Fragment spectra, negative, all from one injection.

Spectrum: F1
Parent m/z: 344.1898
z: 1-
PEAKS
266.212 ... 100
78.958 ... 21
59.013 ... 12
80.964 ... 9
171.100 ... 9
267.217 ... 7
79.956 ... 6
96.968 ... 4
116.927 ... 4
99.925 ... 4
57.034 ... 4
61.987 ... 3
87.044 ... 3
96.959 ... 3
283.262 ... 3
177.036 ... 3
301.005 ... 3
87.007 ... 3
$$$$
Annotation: Peaks explained: 266.212 C16H28NO2-, 171.100 C9H15O3-, 80.964 HO3S-, 59.013 C2H3O2-. Tentative composition C17H30NO4S-.

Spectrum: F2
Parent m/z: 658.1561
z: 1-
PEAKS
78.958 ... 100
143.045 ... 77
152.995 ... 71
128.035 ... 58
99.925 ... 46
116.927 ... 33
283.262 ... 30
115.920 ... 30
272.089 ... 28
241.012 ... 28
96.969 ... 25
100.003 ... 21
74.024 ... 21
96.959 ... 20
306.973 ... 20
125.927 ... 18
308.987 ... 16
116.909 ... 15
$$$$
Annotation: Fragments with one fitting formula: 143.045 C5H7N2O3-, 128.035 C5H6NO3-, 100.003 C3H2NO3-, 74.024 C2H4NO2-. Formula: undetermined. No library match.

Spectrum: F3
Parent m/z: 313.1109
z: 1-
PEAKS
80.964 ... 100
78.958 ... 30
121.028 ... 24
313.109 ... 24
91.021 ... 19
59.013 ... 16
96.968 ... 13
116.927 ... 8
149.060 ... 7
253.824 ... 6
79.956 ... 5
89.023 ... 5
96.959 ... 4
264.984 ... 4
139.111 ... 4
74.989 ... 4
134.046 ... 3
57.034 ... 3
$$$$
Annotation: Fragments: 121.028 C7H5O2-, 91.021 C3H7OS-, 80.964 HO3S-. Tentative composition C15H21O5S-.

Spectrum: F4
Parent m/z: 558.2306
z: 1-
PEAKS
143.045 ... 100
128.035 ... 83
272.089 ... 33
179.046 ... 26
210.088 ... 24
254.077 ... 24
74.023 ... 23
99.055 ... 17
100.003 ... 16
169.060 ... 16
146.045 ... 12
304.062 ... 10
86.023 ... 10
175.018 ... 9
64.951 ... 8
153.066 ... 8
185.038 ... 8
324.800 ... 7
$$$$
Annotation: Fragments with one fitting formula: 143.045 C5H7N2O3-, 128.035 C5H6NO3-, 100.003 C3H2NO3-, 99.055 C4H7N2O-, 74.023 C2H4NO2-. Tentative formulas, best first: C25H32N7O8-, score 0.09. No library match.

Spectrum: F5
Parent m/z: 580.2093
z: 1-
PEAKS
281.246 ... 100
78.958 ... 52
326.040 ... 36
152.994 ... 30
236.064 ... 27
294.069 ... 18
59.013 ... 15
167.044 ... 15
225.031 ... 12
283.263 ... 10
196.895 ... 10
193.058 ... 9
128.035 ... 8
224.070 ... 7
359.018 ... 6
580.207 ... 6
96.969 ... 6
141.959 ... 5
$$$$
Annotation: Fragments with one fitting formula: 128.035 C5H6NO3-, 59.013 C2H3O2-. Formula: undetermined. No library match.

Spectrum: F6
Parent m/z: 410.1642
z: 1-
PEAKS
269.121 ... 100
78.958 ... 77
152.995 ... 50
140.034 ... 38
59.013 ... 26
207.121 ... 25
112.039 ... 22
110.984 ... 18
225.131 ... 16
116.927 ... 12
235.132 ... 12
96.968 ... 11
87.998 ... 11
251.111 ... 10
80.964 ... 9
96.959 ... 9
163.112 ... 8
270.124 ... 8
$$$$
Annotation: Fragments with one fitting formula: 163.112 C11H15O-, 140.034 C6H6NO3-, 112.039 C5H6NO2-. Formula: undetermined. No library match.

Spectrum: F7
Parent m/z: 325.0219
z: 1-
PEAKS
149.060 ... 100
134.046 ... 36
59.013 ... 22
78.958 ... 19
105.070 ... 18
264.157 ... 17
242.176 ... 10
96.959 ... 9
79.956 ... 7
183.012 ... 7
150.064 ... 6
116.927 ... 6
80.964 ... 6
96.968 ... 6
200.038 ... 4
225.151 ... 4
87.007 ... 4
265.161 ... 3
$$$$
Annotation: Fragments with one fitting formula: 105.070 C8H9-, 59.013 C2H3O2-. Formula: undetermined. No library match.

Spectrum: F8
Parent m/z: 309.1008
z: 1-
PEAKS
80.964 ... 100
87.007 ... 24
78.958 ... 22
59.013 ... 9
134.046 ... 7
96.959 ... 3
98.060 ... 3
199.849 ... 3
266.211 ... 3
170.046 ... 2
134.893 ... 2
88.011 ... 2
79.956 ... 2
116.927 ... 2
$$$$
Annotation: Fragment formulas: 87.007 C3H3O3-, 80.964 HO3S-, 59.013 C2H3O2-. Tentative composition C12H21O7S-. Likely class: Fatty Acyls.

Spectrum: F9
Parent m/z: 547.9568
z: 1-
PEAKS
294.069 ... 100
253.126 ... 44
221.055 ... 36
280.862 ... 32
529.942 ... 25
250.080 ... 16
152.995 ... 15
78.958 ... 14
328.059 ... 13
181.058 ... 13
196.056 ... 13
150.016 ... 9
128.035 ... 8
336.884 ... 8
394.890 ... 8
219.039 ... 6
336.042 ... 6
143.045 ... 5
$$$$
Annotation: Likely inorganic or metal-containing ion. A better scan would help confirm this.

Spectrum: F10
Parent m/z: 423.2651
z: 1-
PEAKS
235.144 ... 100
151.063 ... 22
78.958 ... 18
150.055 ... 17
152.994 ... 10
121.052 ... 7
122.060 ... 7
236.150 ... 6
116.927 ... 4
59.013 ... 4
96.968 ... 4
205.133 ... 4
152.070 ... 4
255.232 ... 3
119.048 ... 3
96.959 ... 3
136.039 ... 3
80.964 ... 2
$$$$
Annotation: Fragments: 235.144 C13H19N2O2-, 150.055 C8H8NO2-, 122.060 C7H8NO-, 59.013 C2H3O2-. Tentative composition C26H35N2O3-.

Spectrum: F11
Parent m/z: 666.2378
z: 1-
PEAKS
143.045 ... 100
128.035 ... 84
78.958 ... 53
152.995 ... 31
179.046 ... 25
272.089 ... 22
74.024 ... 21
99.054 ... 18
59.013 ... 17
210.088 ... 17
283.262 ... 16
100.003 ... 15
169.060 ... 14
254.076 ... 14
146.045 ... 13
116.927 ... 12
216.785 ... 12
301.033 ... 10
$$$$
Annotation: Fragments with one fitting formula: 143.045 C5H7N2O3-, 128.035 C5H6NO3-, 100.003 C3H2NO3-, 74.024 C2H4NO2-, 59.013 C2H3O2-. Formula: undetermined. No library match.

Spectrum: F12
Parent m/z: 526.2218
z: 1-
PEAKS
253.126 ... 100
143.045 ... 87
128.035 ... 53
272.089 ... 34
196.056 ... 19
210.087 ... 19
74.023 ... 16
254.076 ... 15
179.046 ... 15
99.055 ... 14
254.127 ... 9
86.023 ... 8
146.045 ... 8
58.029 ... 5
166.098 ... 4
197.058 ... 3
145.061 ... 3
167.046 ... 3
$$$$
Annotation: Main product ions: 143.045 C5H7N2O3-, 128.035 C5H6NO3-. Tentative composition C24H36N3O8S-. Likely class: Carboxylic acids and derivatives.

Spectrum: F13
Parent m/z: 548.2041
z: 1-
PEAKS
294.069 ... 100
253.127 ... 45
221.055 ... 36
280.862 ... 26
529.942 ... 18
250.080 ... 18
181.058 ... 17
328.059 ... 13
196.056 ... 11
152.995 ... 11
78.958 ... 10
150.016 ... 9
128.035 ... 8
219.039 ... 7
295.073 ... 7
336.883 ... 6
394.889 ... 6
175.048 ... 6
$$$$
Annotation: Tentative composition C24H35N3NaO8S-. Likely class: Carboxylic acids and derivatives. This ion alone may not settle the call.

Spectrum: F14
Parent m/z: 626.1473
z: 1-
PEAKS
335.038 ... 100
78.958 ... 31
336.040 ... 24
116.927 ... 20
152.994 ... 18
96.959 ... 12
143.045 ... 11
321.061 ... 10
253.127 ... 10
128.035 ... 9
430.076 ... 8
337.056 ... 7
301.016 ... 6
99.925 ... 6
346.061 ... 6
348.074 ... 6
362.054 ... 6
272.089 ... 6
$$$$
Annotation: Fragments with one fitting formula: 143.045 C5H7N2O3-, 128.035 C5H6NO3-. Formula: undetermined. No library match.

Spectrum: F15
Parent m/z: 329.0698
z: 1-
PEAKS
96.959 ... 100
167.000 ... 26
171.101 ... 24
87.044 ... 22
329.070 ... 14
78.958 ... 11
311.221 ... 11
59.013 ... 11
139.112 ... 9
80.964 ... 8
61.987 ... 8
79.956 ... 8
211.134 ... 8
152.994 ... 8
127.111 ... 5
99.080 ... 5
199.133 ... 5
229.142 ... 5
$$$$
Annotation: Tentative composition C14H17O7S-.

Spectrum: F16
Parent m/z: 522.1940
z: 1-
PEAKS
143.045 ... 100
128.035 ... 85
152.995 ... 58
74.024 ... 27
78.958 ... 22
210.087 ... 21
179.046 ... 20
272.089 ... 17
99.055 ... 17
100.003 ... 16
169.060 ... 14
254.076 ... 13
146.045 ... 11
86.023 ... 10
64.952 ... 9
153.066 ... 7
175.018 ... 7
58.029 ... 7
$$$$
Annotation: Fragments with one fitting formula: 143.045 C5H7N2O3-, 128.035 C5H6NO3-, 100.003 C3H2NO3-, 99.055 C4H7N2O-, 74.024 C2H4NO2-. Formula: undetermined. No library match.

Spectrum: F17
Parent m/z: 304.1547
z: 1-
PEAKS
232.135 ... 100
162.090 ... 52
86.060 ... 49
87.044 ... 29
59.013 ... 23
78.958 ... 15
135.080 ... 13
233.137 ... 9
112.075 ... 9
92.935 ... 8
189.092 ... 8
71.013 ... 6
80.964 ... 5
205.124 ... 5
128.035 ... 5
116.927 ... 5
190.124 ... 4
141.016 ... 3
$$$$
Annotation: Fragments with one fitting formula: 87.044 C4H7O2-, 71.013 C3H3O2-, 59.013 C2H3O2-. Formula: undetermined. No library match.

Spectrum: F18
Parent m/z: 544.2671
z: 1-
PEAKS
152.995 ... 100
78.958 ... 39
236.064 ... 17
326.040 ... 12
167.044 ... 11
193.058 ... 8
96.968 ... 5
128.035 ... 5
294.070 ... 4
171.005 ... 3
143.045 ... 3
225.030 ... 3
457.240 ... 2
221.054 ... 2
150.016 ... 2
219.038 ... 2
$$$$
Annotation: A weak lead: LPS 18:1, C24H46NO9P, [M+Na-2H]-. This ion alone may not settle the call.

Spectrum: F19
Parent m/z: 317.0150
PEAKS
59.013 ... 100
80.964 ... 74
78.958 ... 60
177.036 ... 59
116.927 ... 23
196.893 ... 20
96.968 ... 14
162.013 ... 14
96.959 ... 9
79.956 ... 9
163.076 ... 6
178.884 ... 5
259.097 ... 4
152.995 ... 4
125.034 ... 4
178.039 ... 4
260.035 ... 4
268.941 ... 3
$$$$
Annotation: Assigned ions: 177.036 C10H9OS-, 96.959 HO4S-, 80.964 HO3S-, 59.013 C2H3O2-. Ion C12H13O6S2-, likely [M-H]- of C12H14O6S2; structure open.

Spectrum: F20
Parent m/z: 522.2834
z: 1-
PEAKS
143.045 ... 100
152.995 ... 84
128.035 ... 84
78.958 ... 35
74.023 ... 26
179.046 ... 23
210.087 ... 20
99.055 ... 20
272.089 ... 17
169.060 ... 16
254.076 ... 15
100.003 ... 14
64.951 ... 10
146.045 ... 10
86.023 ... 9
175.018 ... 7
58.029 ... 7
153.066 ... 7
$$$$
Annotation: Fragments: 152.995 C3H6O5P-, 128.035 C5H6NO3-, 78.958 O3P-. Tentative composition C24H45NO9P-. Likely class: Glycerophospholipids.

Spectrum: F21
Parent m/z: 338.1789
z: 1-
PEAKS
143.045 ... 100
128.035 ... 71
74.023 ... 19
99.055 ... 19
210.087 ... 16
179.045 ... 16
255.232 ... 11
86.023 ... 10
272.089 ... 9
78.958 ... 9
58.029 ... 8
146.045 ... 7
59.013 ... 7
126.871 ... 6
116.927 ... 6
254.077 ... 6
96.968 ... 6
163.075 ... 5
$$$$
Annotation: Fragments with one fitting formula: 143.045 C5H7N2O3-, 128.035 C5H6NO3-, 99.055 C4H7N2O-, 86.023 C3H4NO2-, 74.023 C2H4NO2-. Formula: undetermined. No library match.

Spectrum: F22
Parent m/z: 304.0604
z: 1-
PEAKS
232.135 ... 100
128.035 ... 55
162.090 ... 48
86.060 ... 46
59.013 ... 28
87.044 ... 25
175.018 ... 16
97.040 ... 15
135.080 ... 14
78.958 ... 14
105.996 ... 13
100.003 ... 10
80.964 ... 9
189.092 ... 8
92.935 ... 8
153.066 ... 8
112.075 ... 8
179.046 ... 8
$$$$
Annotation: Losses from the precursor: C5H7NO3 to 175.018. Fragments with one fitting formula: 128.035 C5H6NO3-, 100.003 C3H2NO3-, 97.040 C4H5N2O-, 87.044 C4H7O2-, 59.013 C2H3O2-. Formula: undetermined. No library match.

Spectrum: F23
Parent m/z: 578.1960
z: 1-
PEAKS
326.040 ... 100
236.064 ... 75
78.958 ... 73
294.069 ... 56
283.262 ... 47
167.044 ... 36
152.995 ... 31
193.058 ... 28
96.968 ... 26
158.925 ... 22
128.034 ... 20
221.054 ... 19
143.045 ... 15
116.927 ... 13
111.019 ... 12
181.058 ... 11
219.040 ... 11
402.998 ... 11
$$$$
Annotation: Fragments with one fitting formula: 143.045 C5H7N2O3-, 128.034 C5H6NO3-, 111.019 C4H3N2O2-. Formula: undetermined. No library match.

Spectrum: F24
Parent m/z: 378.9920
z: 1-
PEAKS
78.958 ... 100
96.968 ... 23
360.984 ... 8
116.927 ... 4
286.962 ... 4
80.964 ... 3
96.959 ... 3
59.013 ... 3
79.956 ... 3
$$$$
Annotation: Likely inorganic or metal-containing ion.

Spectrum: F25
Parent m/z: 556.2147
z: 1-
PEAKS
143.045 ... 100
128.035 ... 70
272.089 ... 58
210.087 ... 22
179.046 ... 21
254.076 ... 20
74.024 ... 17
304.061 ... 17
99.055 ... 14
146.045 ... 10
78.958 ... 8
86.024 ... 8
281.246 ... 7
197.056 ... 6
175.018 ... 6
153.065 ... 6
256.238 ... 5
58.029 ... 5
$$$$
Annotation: Fragments with one fitting formula: 146.045 C5H8NO4-, 143.045 C5H7N2O3-, 128.035 C5H6NO3-, 99.055 C4H7N2O-, 74.024 C2H4NO2-. Formula: undetermined. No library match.

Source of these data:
Source given for the study: Rattus norvegicus
Acquired on: Thermo Q Exactive HF-X Orbitrap
Sample: method: negative ion mode, reversed phase HSS T3; material: Rat H9C2 cell line; chromatography: Reversed phase; ACQUITY UPLC HSS T3 (100 x 2.1mm,1.8um)
Title: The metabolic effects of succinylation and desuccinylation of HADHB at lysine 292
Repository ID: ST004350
